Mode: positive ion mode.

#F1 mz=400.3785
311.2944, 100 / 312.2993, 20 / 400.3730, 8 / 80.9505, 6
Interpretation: Tentatively 2-hydroxyethyl-dimethyl-(2-octadecanoyloxyethyl)azanium, CCCCCCCCCCCCCCCCCC(=O)OCC[N+](C)(C)CCO or a related isomer (C24H50NO3, [M]+). (p = 0.51). RT 7.5 min.
Chance of each structure for C24H50NO3 [M]+: 2-hydroxyethyl-dimethyl-(2-octadecanoyloxyethyl)azanium, CCCCCCCCCCCCCCCCCC(=O)OCC[N+](C)(C)CCO 0.42; not listed 0.58
Peaks: 311.2944 C20H39O2+ (loss of C4H11NO)

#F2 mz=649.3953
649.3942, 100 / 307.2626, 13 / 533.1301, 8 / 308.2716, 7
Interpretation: Tentative composition C34H58NaO10+. A better scan would help confirm this. (p = 0.78). RT 6.6 min.
Peaks: 307.2626 C20H35O2+; 649.3942 precursor

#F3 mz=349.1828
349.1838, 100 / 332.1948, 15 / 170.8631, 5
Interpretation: The ion is C14H30NaO8+. Another ion of the same compound would help confirm this. RT 2.7 min.

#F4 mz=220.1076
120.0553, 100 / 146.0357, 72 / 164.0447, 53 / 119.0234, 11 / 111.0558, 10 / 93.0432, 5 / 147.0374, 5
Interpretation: Ranked ion formulas (unconfirmed): C11H14N3O2+ 0.40. Mass differences fit C4H8 to 164.0447. RT 4.9 min.

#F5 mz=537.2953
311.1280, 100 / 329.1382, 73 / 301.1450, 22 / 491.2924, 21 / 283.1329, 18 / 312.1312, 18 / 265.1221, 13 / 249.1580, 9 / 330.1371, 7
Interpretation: Ranked ion formulas (unconfirmed): C31H41N2O6+ 0.84. If right, neutral C31H40N2O6, [M+H]+. Assuming C31H41N2O6+: peaks explained: 329.1382 C19H21O5+, 311.1280 C19H19O4+, 283.1329 C18H19O3+, 265.1221 C18H17O2+. RT 2.0 min.

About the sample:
Source given for the study: Marine Sediment
Mass spectrometer: impact
Study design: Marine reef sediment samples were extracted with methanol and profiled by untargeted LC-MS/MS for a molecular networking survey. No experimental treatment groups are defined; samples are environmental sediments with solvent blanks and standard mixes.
Extract: 50% methanol
Method: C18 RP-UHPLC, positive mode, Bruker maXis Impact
Material: marine reef sediment
Dataset: SEED Sediment Samples Dec 2018
Tags: Marine Sediment, Reef, Soil
